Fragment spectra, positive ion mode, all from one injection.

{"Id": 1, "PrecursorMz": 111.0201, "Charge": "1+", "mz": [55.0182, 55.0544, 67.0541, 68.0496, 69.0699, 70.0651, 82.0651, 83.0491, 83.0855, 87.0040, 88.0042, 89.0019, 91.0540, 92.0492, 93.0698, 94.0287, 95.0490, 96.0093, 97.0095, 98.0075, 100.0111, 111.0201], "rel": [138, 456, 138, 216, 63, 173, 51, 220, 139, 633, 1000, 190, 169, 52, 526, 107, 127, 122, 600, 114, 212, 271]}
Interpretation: By mass alone: 55.0182 C3H3O+. No confident formula. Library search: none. It comes off at 7.8 min.

{"Id": 2, "PrecursorMz": 440.4092, "Charge": "1+", "mz": [57.0701, 60.0446, 62.0602, 67.0543, 69.0699, 81.0698, 83.0855, 93.0698, 95.0854, 97.0648, 107.0854, 109.1011, 121.1011, 123.1167, 125.1324, 133.1011, 186.1851, 280.2632, 283.2634, 298.2737, 340.3206, 440.4089], "rel": [84, 1000, 53, 75, 295, 171, 130, 62, 163, 61, 68, 87, 68, 83, 58, 54, 492, 313, 70, 370, 70, 630], "ann": ["C4H9+", "C2H6NO+", "C2H8NO+", "C5H7+", "C5H9+", "C6H9+", "C6H11+", "C7H9+", "C7H11+", "C6H9O+", "C8H11+", "C8H13+", "", "C9H15+", "C9H17+", "C10H13+", "C11H24NO+", "C18H34NO+", "C18H35O2+", "C18H36NO2+", "C21H42NO2+", "C27H54NO3+ (precursor)"]}
Interpretation: Tentative composition C27H54NO3+. It comes off at 8.0 min.

{"Id": 3, "PrecursorMz": 481.2913, "Charge": "1+", "mz": [355.2235, 356.2269, 396.2498, 481.2913], "rel": [296, 39, 18, 1000], "ann": ["C21H32NaO3+", "", "", "C28H42NaO5+ (precursor)"]}
Interpretation: Likely formula C28H42O5 ([M+Na]+, ion C28H42NaO5+). Likely class: Prenol lipids. It comes off at 7.9 min.
Structure candidates for C28H42O5 [M+Na]+, most likely first: 30% Chaxine B, CC(C)C(C)C=CC(C)C1CCC2C(=CC(=O)OC3(C)CCC(O)CC3=O)C(=O)CCC21C; 5% CC(C)C(C)C=CC(C)C1CCC2C(=CC(=O)OC3CCC(C)(O)C(=O)C3)C(=O)CCC21C; 65% not listed

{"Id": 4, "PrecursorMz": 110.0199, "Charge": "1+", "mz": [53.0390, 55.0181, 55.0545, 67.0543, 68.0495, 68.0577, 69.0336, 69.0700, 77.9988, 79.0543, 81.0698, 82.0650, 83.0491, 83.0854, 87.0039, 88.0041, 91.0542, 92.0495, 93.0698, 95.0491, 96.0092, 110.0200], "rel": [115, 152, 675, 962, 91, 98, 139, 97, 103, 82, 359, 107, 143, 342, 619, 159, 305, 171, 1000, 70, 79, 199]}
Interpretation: Likely magnesium adduct ion: MgC2H4N3O+. A better scan would help confirm this. It comes off at 7.6 min.

{"Id": 5, "PrecursorMz": 810.4205, "Charge": "1+", "mz": [107.0490, 109.1011, 119.0491, 119.0854, 123.1167, 133.1011, 147.1167, 160.0755, 171.1166, 173.1323, 183.0652, 197.0806, 213.1637, 227.1794, 229.1948, 240.1016, 254.1174, 255.1741, 482.3065, 496.2840, 510.2996, 526.2947], "rel": [601, 141, 122, 1000, 115, 168, 331, 153, 144, 165, 208, 193, 131, 149, 341, 139, 266, 566, 129, 441, 297, 213], "ann": ["C7H7O+", "C8H13+", "C8H7O+", "C9H11+", "C9H15+", "C10H13+", "C11H15+", "C10H10NO+", "C13H15+", "C13H17+", "C9H11O4+", "C10H13O4+", "C16H21+", "C17H23+", "C17H25+", "C15H14NO2+", "C16H16NO2+", "C18H23O+", "C33H40NO2+", "C33H38NO3+", "C34H40NO3+", "C34H40NO4+"]}
Interpretation: Tentative composition C48H60NO10+. It comes off at 8.0 min.

{"Id": 6, "PrecursorMz": 512.2791, "Charge": "1+", "mz": [69.0699, 81.0698, 107.0490, 109.1010, 119.0854, 123.1166, 133.1010, 147.1166, 150.0547, 173.1322, 176.0704, 187.1479, 212.1066, 229.1948, 240.1015, 241.1053, 256.0964, 468.2894, 484.2835, 512.2786], "rel": [40, 32, 188, 55, 509, 37, 44, 69, 31, 40, 41, 36, 85, 41, 766, 51, 277, 114, 81, 1000], "ann": ["C5H9+", "C6H9+", "C7H7O+", "C8H13+", "C9H11+", "C9H15+", "C10H13+", "C11H15+", "C8H8NO2+", "C13H17+", "C10H10NO2+", "C14H19+", "C14H14NO+", "C17H25+", "C15H14NO2+", "", "C15H14NO3+", "C32H38NO2+", "C32H38NO3+", "C33H38NO4+ (precursor)"]}
Interpretation: Tentative composition C33H38NO4+. Another ion of the same compound would help confirm this. It comes off at 7.6 min.

{"Id": 7, "PrecursorMz": 465.2975, "Charge": "1+", "mz": [69.0699, 119.0854, 120.0442, 138.0552, 447.2861, 448.2899, 465.2967], "rel": [9, 8, 9, 5, 121, 21, 1000], "ann": ["C5H9+", "C9H11+", "", "", "C28H40NaO3+", "", "C28H42NaO4+ (precursor)"]}
Interpretation: Tentative composition C28H42NaO4+. It comes off at 7.6 min.

{"Id": 8, "PrecursorMz": 386.2684, "Charge": "1+", "mz": [69.0699, 83.0855, 95.0854, 119.0854, 121.1010, 135.1166, 147.1167, 170.1174, 173.1323, 175.1480, 182.1173, 189.1635, 191.1792, 196.0965, 196.1331, 199.1481, 214.1071, 215.1107, 311.1873, 368.2579, 369.2611, 386.2682], "rel": [135, 52, 89, 63, 58, 54, 50, 467, 294, 105, 70, 64, 180, 92, 267, 85, 963, 54, 51, 599, 93, 1000], "ann": ["C5H9+", "C6H11+", "C7H11+", "C9H11+", "", "C10H15+", "C11H15+", "C9H16NO2+", "C13H17+", "C13H19+", "C10H16NO2+", "C14H21+", "C14H23+", "C10H14NO3+", "C11H18NO2+", "C15H19+", "", "", "", "C24H34NO2+", "", "C24H36NO3+ (precursor)"]}
Interpretation: Likely formula C24H35NO3 ([M+H]+, ion C24H36NO3+). It comes off at 7.7 min.

{"Id": 9, "PrecursorMz": 321.2421, "Charge": "1+", "mz": [69.0699, 71.0855, 81.0699, 93.0698, 95.0854, 107.0855, 109.0647, 109.1011, 121.1011, 123.0803, 137.0960, 139.1116, 179.1428, 180.1462, 265.1795, 266.1829, 303.2316, 321.2418], "rel": [29, 18, 30, 22, 42, 23, 22, 19, 33, 167, 17, 17, 420, 35, 185, 20, 50, 1000], "ann": ["C5H9+", "C5H11+", "C6H9+", "C7H9+", "C7H11+", "C8H11+", "C7H9O+", "C8H13+", "", "C8H11O+", "C9H13O+", "C9H15O+", "C12H19O+", "", "C16H25O3+", "", "C20H31O2+", "C20H33O3+ (precursor)"]}
Interpretation: A weak lead: FA 20:4;O, C20H32O3, [M+H]+. It comes off at 7.6 min.

{"Id": 10, "PrecursorMz": 235.1326, "Charge": "1+", "mz": [105.0698, 119.0854, 131.0854, 139.0388, 142.0775, 147.0803, 147.1166, 157.1010, 159.1166, 161.0958, 175.1115, 179.1064, 185.0958, 189.0909, 189.1271, 191.1428, 193.0493, 193.1221, 195.1014, 203.1064, 217.0856, 235.1313], "rel": [61, 83, 63, 92, 63, 61, 112, 151, 169, 90, 210, 87, 111, 70, 136, 72, 200, 81, 68, 108, 113, 1000], "ann": ["C8H9+", "C9H11+", "C10H11+", "C7H7O3+", "C11H10+•", "C10H11O+", "C11H15+", "C12H13+", "C12H15+", "C11H13O+", "C12H15O+", "C11H15O2+", "C13H13O+", "C12H13O2+", "C13H17O+", "C13H19O+", "", "C12H17O2+", "C11H15O3+", "C13H15O2+", "", "C14H19O3+ (precursor)"]}
Interpretation: Likely formula C14H18O3 ([M+H]+, ion C14H19O3+). Likely class: Pyrans. It comes off at 7.7 min.
Structure candidates for C14H18O3 [M+H]+, most likely first: 28% Phomenin B, CC=C(C)C=C(C)c1cc(OC)c(C)c(=O)o1; 14% CC=C(C)C=C(C)c1oc(=O)cc(OC)c1C; 4% CCC=C(C)C=Cc1cc(OC)c(C)c(=O)o1; 54% not listed

{"Id": 11, "PrecursorMz": 285.1330, "Charge": "1+", "mz": [111.0440, 147.0803, 181.0857, 192.0779, 223.0962, 224.1025, 285.1329], "rel": [52, 76, 295, 63, 1000, 151, 113], "ann": ["C6H7O2+", "C10H11O+", "C10H13O3+", "", "C12H15O4+", "", "C14H21O6+ (precursor)"]}
Interpretation: Likely formula C14H20O6 ([M+H]+, ion C14H21O6+). It comes off at 7.6 min.

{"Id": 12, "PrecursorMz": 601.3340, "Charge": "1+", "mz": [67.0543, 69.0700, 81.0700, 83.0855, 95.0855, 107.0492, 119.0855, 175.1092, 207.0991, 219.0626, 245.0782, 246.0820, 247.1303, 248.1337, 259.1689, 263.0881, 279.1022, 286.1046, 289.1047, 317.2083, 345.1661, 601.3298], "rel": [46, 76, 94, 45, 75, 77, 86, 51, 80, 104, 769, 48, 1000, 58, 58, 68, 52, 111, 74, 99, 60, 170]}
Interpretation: By mass alone: 119.0855 C9H11+, 107.0492 C7H7O+, 95.0855 C7H11+, 81.0700 C6H9+, 69.0700 C5H9+. Formula candidates: C32H50NaO9+ (score 0.37, explains 93%). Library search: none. It comes off at 7.7 min.

{"Id": 13, "PrecursorMz": 321.2420, "Charge": "1+", "mz": [69.0699, 71.0855, 81.0698, 93.0698, 95.0854, 107.0854, 109.0647, 109.1011, 119.0854, 121.1010, 123.0803, 133.1011, 179.1428, 180.1462, 265.1795, 303.2318, 321.2420], "rel": [32, 24, 34, 23, 45, 25, 25, 23, 20, 30, 155, 24, 465, 29, 170, 45, 1000], "ann": ["C5H9+", "C5H11+", "C6H9+", "C7H9+", "C7H11+", "C8H11+", "C7H9O+", "C8H13+", "C9H11+", "", "C8H11O+", "C10H13+", "C12H19O+", "", "C16H25O3+", "C20H31O2+", "C20H33O3+ (precursor)"]}
Interpretation: A weak lead: FA 20:4;O, C20H32O3, [M+H]+. It comes off at 7.8 min.

{"Id": 14, "PrecursorMz": 412.2844, "Charge": "1+", "mz": [57.0701, 69.0699, 83.0855, 95.0854, 109.1011, 119.0854, 143.0854, 161.1322, 170.1174, 182.1174, 196.0966, 196.1333, 213.1635, 214.1071, 215.1106, 217.1947, 224.1646, 225.1635, 231.1740, 384.2896, 394.2737, 412.2837], "rel": [55, 225, 79, 78, 72, 62, 97, 54, 171, 713, 106, 72, 155, 1000, 67, 91, 64, 107, 99, 81, 259, 581], "ann": ["C4H9+", "C5H9+", "C6H11+", "C7H11+", "C8H13+", "C9H11+", "C11H11+", "C12H17+", "C9H16NO2+", "C10H16NO2+", "C10H14NO3+", "C11H18NO2+", "C16H21+", "", "", "C16H25+", "C13H22NO2+", "C17H21+", "C16H23O+", "C25H38NO2+", "C26H36NO2+", "C26H38NO3+ (precursor)"]}
Interpretation: Composition C26H38NO3+; not identified further. Likely class: Prenol lipids. It comes off at 7.6 min.

{"Id": 15, "PrecursorMz": 468.4401, "Charge": "1+", "mz": [57.0702, 62.0602, 81.0698, 84.0807, 85.0647, 102.0912, 123.1166, 311.2938, 312.2971, 328.3204, 368.3515, 369.3546, 468.4402], "rel": [36, 180, 32, 36, 74, 174, 49, 418, 49, 109, 681, 89, 1000], "ann": ["C4H9+", "C2H8NO+", "C6H9+", "C5H10N+", "C5H9O+", "C5H12NO+", "C9H15+", "C20H39O2+", "", "C20H42NO2+", "C23H46NO2+", "", "C29H58NO3+ (precursor)"]}
Interpretation: Likely CCCCCCCCCCCCCCCCCC(=O)OCCN1C(C)(C)CC(O)CC1(C)C or a close isomer (C29H57NO3, [M+H]+). Likely class: Fatty Acyls. It comes off at 7.9 min.
Structure candidates for C29H57NO3 [M+H]+, most likely first: 72% CCCCCCCCCCCCCCCCCC(=O)OCCN1C(C)(C)CC(O)CC1(C)C; 28% not listed

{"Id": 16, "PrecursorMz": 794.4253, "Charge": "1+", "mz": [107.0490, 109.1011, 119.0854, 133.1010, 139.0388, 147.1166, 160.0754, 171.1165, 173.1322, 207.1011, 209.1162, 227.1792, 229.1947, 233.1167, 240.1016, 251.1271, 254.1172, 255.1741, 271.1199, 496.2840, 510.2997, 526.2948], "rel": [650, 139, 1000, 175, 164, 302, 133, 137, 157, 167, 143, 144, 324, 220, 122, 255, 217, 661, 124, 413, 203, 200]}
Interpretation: By mass alone: 173.1322 C13H17+, 171.1165 C13H15+, 147.1166 C11H15+, 139.0388 C7H7O3+, 133.1010 C10H13+, 119.0854 C9H11+, 109.1011 C8H13+, 107.0490 C7H7O+. No confident formula. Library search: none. It comes off at 8.0 min.

{"Id": 17, "PrecursorMz": 235.1326, "Charge": "1+", "mz": [105.0698, 119.0854, 139.0388, 142.0776, 147.0803, 147.1167, 157.1010, 159.1166, 161.0959, 175.1116, 176.1192, 179.1065, 185.0959, 189.0910, 189.1272, 191.1427, 193.0494, 193.1221, 195.1013, 203.1064, 217.0857, 235.1324], "rel": [68, 89, 94, 63, 63, 114, 149, 172, 93, 217, 63, 99, 115, 93, 142, 78, 227, 86, 74, 124, 176, 1000], "ann": ["C8H9+", "C9H11+", "C7H7O3+", "C11H10+•", "C10H11O+", "C11H15+", "C12H13+", "C12H15+", "C11H13O+", "C12H15O+", "C12H16O+•", "C11H15O2+", "C13H13O+", "C12H13O2+", "C13H17O+", "C13H19O+", "", "C12H17O2+", "C11H15O3+", "C13H15O2+", "", "C14H19O3+ (precursor)"]}
Interpretation: Composition C14H19O3+; not identified further. Likely class: Pyrans. It comes off at 8.0 min.
Structure candidates for C14H18O3 [M+H]+, most likely first: 10% Phomenin B, CC=C(C)C=C(C)c1cc(OC)c(C)c(=O)o1; 7% CC=C(C)C=C(C)c1oc(=O)cc(OC)c1C; 83% not listed

{"Id": 18, "PrecursorMz": 379.3354, "Charge": "1+", "mz": [57.0701, 69.0699, 70.0732, 81.0698, 83.0854, 95.0854, 107.0854, 109.1011, 123.1166, 125.1323, 133.1011, 145.1010, 147.1166, 157.1010, 159.1166, 171.1165, 183.1167, 197.1323, 199.1480, 211.1480, 253.1942, 379.3354], "rel": [212, 1000, 76, 249, 313, 129, 80, 86, 72, 143, 65, 160, 68, 194, 181, 66, 60, 61, 75, 74, 110, 565], "ann": ["C4H9+", "C5H9+", "", "C6H9+", "C6H11+", "C7H11+", "C8H11+", "C8H13+", "C9H15+", "C9H17+", "C10H13+", "C11H13+", "C11H15+", "C12H13+", "C12H15+", "C13H15+", "C14H15+", "C15H17+", "C15H19+", "C16H19+", "C19H25+", "C28H43+ (precursor)"]}
Interpretation: Tentative composition C28H43+. Likely class: Steroids and steroid derivatives. It comes off at 8.0 min.

{"Id": 19, "PrecursorMz": 528.3102, "Charge": "1+", "mz": [83.0854, 95.0855, 107.0490, 107.0855, 109.1011, 119.0854, 123.1167, 133.1011, 135.1167, 147.1167, 173.1323, 175.1479, 176.0704, 187.1479, 204.0654, 227.1791, 229.1948, 255.1743, 323.2362, 325.2520, 510.3005, 528.3107], "rel": [224, 188, 1000, 207, 300, 690, 180, 339, 252, 460, 263, 233, 233, 241, 368, 176, 264, 236, 256, 194, 216, 857], "ann": ["C6H11+", "C7H11+", "C7H7O+", "C8H11+", "C8H13+", "C9H11+", "C9H15+", "C10H13+", "C10H15+", "C11H15+", "C13H17+", "C13H19+", "C10H10NO2+", "C14H19+", "C11H10NO3+", "C17H23+", "C17H25+", "C18H23O+", "C23H31O+", "C23H33O+", "C34H40NO3+", "C34H42NO4+ (precursor)"]}
Interpretation: Likely formula C34H41NO4 ([M+H]+, ion C34H42NO4+). It comes off at 7.7 min.
Structure candidates for C34H41NO4 [M+H]+, most likely first: 9% Phomapyrrolidone B, CC1=CC2(C)C(=C(C)C3C4CC(C)CC(C)C4C4Oc5ccc(cc5)CC5C(O)=NC(=O)C5C(=O)C2C43)C1C; 8% CC1=CC2(C)C(=C(C)C3C4CC(C)CC(C)C4C4Oc5ccc(cc5)CC5(O)C=C(C(=O)C2C43)C(O)=N5)C1C; 4% C=CC(C)=CC1(C)C=C(C)C2C3CC(C)CC(C)C3C3Oc4ccc(cc4)CC4C(=O)NC(=O)C4C(=O)C1C32; 79% not listed

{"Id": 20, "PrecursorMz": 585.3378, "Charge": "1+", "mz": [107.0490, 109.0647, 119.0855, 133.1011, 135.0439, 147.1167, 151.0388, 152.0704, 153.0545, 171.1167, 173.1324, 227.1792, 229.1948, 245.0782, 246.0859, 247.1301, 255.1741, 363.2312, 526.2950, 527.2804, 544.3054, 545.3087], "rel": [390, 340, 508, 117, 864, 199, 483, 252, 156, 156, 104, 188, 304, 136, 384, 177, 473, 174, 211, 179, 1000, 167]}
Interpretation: By mass alone: 173.1324 C13H17+, 171.1167 C13H15+, 153.0545 C8H9O3+, 152.0704 C8H10NO2+, 147.1167 C11H15+, 133.1011 C10H13+, 119.0855 C9H11+, 109.0647 C7H9O+, 107.0490 C7H7O+. No confident formula. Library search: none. It comes off at 7.7 min.

{"Id": 21, "PrecursorMz": 420.2162, "Charge": "1+", "mz": [107.0490, 295.1562, 296.1632, 297.1688, 377.2104, 402.2054, 403.2088, 420.2160], "rel": [28, 258, 160, 17, 36, 100, 19, 1000], "ann": ["C7H7O+", "C19H21NO2+•", "C19H22NO2+", "", "C25H29O3+", "C26H28NO3+", "", "C26H30NO4+ (precursor)"]}
Interpretation: Tentative composition C26H30NO4+. It comes off at 7.9 min.

{"Id": 22, "PrecursorMz": 514.3892, "Charge": "1+", "mz": [69.0699, 73.0284, 74.0236, 81.0698, 83.0854, 88.0392, 95.0490, 95.0854, 107.0490, 107.0854, 109.1011, 116.0340, 119.0854, 123.1167, 133.1010, 134.0446, 135.1167, 147.1167, 149.1323, 161.1323, 369.3548, 381.3505], "rel": [224, 126, 150, 209, 160, 314, 148, 225, 245, 129, 172, 209, 166, 181, 132, 1000, 165, 145, 148, 142, 268, 158], "ann": ["C5H9+", "C3H5O2+", "C2H4NO2+", "C6H9+", "C6H11+", "C3H6NO2+", "C6H7O+", "C7H11+", "C7H7O+", "C8H11+", "C8H13+", "C4H6NO3+", "C9H11+", "C9H15+", "C10H13+", "C4H8NO4+", "C10H15+", "C11H15+", "C11H17+", "C12H17+", "", "C28H45+"]}
Interpretation: Likely formula C32H51NO4 ([M+H]+, ion C32H52NO4+). A better scan would help confirm this. It comes off at 8.0 min.

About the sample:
Organism or sample type: Alternaria
Mass spectrometer: Q Exactive
Extract: ethyl acetate
Method: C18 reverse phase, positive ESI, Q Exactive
Material: fungal culture extract
Time: 3 weeks
Study: Chemical and Genetic Fungal Diversity
